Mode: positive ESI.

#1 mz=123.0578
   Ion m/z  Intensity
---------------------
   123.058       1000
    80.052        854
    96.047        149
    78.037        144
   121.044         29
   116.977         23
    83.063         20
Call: Precursor loses HCN to 96.047, HNCO to 80.052, CH3NO to 78.037. No confident formula. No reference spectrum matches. Elutes at 4.3 min.

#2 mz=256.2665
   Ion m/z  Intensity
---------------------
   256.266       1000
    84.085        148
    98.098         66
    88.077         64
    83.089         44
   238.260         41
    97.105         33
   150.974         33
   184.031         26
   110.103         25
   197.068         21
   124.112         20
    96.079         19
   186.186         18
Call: Composition C16H34NO+; not identified further. This scan alone may not settle the call. Elutes at 4.3 min.

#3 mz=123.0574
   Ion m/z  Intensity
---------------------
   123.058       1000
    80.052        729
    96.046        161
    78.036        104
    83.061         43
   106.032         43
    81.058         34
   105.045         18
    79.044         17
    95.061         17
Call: Precursor loses HCN to 96.046, HNCO to 80.052, CH3NO to 78.036. Low-mass fragments fit 96.046 C5H6NO+, 83.061 C4H7N2+. No confident formula. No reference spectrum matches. Elutes at 4.3 min.

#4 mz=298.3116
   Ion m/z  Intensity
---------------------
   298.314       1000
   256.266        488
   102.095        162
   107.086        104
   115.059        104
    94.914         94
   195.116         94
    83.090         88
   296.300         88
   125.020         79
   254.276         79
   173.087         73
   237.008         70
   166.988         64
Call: Precursor loses C3H6 to 256.266. No confident formula. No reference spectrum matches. Elutes at 4.3 min.

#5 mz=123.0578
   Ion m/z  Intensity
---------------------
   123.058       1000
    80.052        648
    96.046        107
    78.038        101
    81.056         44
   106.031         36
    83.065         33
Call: Precursor loses HCN to 96.046, HNCO to 80.052. Low-mass fragments fit 96.046 C5H6NO+. No confident formula. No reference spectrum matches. Elutes at 4.4 min.

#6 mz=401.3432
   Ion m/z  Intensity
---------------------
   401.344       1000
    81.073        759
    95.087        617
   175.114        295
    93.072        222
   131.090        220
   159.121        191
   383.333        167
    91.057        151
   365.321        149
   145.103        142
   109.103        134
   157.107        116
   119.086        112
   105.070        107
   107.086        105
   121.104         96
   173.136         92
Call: Composition C27H45O2+; not identified further. This scan alone may not settle the call. Much of the strong signal is not assigned to this ion. Elutes at 4.4 min.

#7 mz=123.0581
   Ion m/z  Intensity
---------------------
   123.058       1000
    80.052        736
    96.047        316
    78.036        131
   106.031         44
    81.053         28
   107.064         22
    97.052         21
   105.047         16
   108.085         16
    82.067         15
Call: Precursor loses HCN to 96.047, HNCO to 80.052, CH3NO to 78.036. No confident formula. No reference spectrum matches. Elutes at 4.4 min.

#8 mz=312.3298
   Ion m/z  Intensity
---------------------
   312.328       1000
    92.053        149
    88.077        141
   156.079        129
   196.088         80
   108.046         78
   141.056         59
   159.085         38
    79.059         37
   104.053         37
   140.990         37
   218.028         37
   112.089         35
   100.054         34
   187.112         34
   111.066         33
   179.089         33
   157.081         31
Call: Ion formula probably C20H42NO+. This scan alone may not settle the call. Elutes at 4.5 min.

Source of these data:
Sample origin: Mus musculus
Mass spectrometer: maXis
Sample metadata: material: heart tissue; health: acute Trypanosoma cruzi infection (Chagas disease)
Dataset: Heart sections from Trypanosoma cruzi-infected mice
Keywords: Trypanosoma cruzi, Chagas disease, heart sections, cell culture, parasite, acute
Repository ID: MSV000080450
